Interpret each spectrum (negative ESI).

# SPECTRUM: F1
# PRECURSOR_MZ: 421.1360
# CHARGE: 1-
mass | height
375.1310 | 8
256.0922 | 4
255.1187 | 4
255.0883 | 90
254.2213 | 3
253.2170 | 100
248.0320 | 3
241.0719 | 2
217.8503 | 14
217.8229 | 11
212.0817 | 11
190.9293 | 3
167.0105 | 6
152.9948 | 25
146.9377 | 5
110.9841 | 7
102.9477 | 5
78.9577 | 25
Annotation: Peaks explained: 375.1310 C17H19N4O6-, 255.0883 C13H11N4O2-, 212.0817 C12H10N3O-. Ion formula C18H21N4O8-; adduct and structure open. Much of the strong signal is not assigned to this ion. The spectrum may be mixed. RT = 325 s CE 40.

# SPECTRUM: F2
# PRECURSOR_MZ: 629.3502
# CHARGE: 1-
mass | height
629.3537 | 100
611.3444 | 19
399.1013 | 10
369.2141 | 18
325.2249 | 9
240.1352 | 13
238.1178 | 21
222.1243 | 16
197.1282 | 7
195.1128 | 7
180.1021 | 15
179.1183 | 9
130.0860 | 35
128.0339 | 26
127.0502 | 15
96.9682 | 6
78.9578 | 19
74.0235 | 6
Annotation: Not annotated. RT = 321 s CE 40.

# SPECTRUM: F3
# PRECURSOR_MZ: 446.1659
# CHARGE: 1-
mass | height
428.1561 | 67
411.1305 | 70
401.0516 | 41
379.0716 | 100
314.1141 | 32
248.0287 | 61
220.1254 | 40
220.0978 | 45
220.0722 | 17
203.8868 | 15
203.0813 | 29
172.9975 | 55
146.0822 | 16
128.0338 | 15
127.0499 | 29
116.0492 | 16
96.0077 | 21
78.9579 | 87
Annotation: No confident match or formula. RT = 322 s CE 40.

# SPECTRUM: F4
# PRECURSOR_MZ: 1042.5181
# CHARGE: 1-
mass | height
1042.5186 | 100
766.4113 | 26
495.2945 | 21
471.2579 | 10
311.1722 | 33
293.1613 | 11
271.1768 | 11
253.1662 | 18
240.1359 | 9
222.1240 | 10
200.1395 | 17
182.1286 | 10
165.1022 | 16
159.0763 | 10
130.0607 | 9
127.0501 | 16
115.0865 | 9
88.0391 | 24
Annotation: No confident match or formula. RT = 330 s CE 40.

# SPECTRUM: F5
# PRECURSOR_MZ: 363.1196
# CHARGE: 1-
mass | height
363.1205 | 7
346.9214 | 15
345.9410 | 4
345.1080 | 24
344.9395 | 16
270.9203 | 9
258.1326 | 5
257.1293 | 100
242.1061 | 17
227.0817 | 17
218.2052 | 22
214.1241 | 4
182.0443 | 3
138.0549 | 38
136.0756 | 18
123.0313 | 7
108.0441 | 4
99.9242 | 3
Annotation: Precursor loses H2O to 345.1080. Tentative formulas, best first: C17H19N2O7- (score 0.86, explains 58%). If right, neutral C17H20N2O7, [M-H]-. Under C17H19N2O7-: fragment formulas: 257.1293 C15H17N2O2-, 138.0549 C7H8NO2-. RT = 325 s CE 40.

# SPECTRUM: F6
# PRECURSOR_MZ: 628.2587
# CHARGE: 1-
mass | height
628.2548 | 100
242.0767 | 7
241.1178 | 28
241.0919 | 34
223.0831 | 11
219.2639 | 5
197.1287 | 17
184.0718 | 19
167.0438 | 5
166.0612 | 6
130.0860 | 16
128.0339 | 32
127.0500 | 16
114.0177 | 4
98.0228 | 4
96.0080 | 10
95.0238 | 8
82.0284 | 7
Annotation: Not annotated. RT = 325 s CE 40.

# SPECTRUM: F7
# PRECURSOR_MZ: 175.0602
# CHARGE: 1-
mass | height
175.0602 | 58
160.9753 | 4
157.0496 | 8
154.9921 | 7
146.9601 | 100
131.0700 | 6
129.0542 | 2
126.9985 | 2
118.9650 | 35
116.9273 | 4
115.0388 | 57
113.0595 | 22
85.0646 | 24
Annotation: Precursor loses C2H4O2 to 115.0388. Fragments: 115.0388 C5H7O3-, 113.0595 C6H9O2-, 85.0646 C5H9O-. Ion formula C7H11O5-; adduct and structure open. The spectrum may be mixed. RT = 329 s CE 40.

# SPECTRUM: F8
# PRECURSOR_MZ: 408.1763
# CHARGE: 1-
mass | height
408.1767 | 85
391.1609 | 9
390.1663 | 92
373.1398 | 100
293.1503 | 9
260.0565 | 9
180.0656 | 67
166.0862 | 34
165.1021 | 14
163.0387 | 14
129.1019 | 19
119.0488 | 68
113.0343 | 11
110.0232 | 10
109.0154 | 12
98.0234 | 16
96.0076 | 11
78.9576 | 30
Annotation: Precursor loses H2O to 390.1663, H2O + NH3 to 373.1398. Peaks explained: 390.1663 C19H24N3O6-, 373.1398 C19H21N2O6-, 180.0656 C9H10NO3-, 166.0862 C9H12NO2-, 129.1019 C6H13N2O-, 119.0488 C8H7O-. Tentatively Asp-Ile-Tyr, CCC(C)C(NC(=O)C(N)CC(=O)O)C(=O)NC(Cc1ccc(O)cc1)C(=O)O or a related isomer (C19H27N3O7, [M-H]-). Estimated probability 0.51. RT = 321 s CE 40.
Ranked candidates for C19H27N3O7 [M-H]-: Asp-Ile-Tyr, CCC(C)C(NC(=O)C(N)CC(=O)O)C(=O)NC(Cc1ccc(O)cc1)C(=O)O: 0.10; Asp-Leu-Tyr, CC(C)CC(NC(=O)C(N)CC(=O)O)C(=O)NC(Cc1ccc(O)cc1)C(=O)O: 0.06; not listed: 0.84

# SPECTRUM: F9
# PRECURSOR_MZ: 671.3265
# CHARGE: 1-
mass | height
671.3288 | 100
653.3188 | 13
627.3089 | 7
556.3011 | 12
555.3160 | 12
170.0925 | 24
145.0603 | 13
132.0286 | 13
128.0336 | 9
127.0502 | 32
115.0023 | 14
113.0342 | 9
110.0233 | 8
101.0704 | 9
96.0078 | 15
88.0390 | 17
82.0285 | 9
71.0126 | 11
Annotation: Unknown. RT = 325 s CE 40.

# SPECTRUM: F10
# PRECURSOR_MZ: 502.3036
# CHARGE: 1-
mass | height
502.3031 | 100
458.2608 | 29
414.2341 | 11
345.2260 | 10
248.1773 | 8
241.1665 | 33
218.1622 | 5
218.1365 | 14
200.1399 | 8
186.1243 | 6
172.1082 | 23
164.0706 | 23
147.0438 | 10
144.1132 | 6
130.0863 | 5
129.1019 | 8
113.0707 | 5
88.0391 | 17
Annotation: No annotation. RT = 325 s CE 40.

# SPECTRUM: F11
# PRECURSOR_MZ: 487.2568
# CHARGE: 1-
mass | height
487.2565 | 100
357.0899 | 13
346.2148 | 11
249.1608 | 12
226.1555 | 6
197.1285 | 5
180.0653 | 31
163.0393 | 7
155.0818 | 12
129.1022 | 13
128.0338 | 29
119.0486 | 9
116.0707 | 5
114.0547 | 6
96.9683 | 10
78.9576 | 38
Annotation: Tentative composition C21H36N5O8-. The selected precursor is its M+1 isotope peak. Estimated probability 0.60. RT = 324 s CE 40.

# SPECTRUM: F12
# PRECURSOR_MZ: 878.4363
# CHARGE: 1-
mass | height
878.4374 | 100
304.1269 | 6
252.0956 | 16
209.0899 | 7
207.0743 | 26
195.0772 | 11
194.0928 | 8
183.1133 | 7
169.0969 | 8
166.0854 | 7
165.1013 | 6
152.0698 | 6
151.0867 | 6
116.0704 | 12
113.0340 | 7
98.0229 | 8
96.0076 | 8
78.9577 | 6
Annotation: No annotation. RT = 329 s CE 40.

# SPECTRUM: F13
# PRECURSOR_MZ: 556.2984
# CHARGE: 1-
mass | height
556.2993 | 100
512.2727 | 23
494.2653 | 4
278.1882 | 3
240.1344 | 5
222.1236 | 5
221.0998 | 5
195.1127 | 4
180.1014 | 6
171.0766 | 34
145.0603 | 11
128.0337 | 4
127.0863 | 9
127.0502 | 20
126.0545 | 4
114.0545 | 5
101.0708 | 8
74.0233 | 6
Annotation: Unknown. RT = 327 s CE 40.

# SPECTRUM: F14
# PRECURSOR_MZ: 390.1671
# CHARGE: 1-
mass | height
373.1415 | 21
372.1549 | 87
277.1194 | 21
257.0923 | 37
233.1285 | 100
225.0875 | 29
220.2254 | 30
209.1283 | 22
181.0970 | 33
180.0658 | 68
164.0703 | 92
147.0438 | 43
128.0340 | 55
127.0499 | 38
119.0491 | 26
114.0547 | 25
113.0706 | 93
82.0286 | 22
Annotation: Precursor loses H2O to 372.1549. Assigned ions: 233.1285 C13H17N2O2-, 113.0706 C5H9N2O-. Tentative composition C19H24N3O6-. Estimated probability 0.81. The spectrum may be mixed. RT = 323 s CE 40.
Ranked candidates for C19H25N3O6 [M-H]-: Pro-Glu-Phe, O=C(O)CCC(NC(=O)C1CCCN1)C(=O)NC(Cc1ccccc1)C(=O)O: 0.18; Phe-Glu-Pro, NC(Cc1ccccc1)C(=O)NC(CCC(=O)O)C(=O)N1CCCC1C(=O)O: 0.06; Glu-Phe-Pro, NC(CCC(=O)O)C(=O)NC(Cc1ccccc1)C(=O)N1CCCC1C(=O)O: 0.04; not listed: 0.72

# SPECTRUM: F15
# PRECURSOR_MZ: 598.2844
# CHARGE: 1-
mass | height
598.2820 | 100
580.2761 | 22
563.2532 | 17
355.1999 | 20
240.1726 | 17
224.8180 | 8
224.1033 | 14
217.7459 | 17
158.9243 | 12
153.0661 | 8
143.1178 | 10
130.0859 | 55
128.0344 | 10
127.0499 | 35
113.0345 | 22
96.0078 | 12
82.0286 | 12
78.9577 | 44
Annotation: No confident match or formula. RT = 326 s CE 40.

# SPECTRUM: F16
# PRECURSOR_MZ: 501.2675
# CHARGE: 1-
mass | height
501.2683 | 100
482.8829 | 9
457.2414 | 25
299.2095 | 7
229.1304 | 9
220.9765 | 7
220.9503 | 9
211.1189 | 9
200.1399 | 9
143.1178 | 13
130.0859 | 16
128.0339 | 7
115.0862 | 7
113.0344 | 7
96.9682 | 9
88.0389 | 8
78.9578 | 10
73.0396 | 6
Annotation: No annotation. RT = 327 s CE 40.

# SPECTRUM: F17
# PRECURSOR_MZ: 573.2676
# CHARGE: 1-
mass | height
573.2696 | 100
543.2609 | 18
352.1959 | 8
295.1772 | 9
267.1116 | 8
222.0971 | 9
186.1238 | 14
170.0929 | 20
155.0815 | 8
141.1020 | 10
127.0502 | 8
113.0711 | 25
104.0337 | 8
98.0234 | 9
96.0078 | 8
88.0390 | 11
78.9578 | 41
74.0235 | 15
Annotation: Unassigned. RT = 325 s CE 40.

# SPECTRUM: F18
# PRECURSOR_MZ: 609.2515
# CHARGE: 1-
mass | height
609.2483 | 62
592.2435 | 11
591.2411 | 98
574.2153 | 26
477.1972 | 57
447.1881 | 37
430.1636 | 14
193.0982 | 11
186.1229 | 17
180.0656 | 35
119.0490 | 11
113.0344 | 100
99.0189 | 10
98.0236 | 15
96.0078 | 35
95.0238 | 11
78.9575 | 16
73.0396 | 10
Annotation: Precursor loses H2O to 591.2411. RT = 320 s CE 40.

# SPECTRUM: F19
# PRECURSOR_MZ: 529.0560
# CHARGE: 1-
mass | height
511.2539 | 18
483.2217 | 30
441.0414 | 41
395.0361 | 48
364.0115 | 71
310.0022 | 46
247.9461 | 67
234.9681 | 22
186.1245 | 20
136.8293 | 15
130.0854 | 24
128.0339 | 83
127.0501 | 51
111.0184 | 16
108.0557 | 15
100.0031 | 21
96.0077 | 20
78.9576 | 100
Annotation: Unknown. RT = 322 s CE 40.

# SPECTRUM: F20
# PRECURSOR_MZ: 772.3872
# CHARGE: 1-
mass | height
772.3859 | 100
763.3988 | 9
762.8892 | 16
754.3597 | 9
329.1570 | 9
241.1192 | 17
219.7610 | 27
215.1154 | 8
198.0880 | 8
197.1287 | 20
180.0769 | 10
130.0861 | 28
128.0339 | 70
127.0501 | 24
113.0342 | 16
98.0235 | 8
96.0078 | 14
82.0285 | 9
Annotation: Unknown. RT = 330 s CE 40.

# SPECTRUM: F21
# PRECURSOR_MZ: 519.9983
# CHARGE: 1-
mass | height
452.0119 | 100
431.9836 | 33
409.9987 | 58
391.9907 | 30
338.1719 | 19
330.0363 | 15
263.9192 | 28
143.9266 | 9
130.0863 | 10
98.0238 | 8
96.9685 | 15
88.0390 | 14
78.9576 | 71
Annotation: No confident match or formula. RT = 321 s CE 40.

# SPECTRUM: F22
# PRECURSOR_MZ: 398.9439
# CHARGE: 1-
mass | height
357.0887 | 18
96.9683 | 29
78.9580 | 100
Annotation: Reads as inorganic or metal-containing ion. Estimated probability 0.80. The spectrum may be mixed. RT = 321 s CE 40.

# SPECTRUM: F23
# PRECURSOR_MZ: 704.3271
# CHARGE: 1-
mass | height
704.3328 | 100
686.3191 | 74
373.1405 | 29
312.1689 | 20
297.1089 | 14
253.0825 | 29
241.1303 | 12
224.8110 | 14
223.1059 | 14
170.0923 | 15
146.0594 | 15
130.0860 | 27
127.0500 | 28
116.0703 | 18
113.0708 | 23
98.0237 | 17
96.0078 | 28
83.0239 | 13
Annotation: Not annotated. RT = 330 s CE 40.

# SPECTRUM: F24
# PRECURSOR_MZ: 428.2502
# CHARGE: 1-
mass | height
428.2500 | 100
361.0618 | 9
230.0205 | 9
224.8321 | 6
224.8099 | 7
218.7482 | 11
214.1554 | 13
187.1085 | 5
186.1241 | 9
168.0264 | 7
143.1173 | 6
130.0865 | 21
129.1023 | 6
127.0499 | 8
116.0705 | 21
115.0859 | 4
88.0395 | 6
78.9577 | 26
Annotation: No annotation. RT = 324 s CE 40.

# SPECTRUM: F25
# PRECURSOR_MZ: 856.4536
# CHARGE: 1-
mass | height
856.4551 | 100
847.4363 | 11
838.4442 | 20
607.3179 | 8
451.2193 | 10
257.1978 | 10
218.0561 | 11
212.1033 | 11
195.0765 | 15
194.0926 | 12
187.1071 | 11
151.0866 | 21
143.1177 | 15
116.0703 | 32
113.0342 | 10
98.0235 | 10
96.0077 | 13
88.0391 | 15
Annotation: Not annotated. RT = 329 s CE 40.

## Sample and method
Sample origin: Edwardsiella tarda
Instrument: Agilent 6470A
Sample: material: Bacterial cells; treatment: control (no arginine); medium: M9 minimal medium; time: 5 h; strain: ATCC 15947; chromatography: Normal phase; Agilent ZORBAX Eclipse Plus C18 (100 x 2.1 mm, 3.5 µm)
Data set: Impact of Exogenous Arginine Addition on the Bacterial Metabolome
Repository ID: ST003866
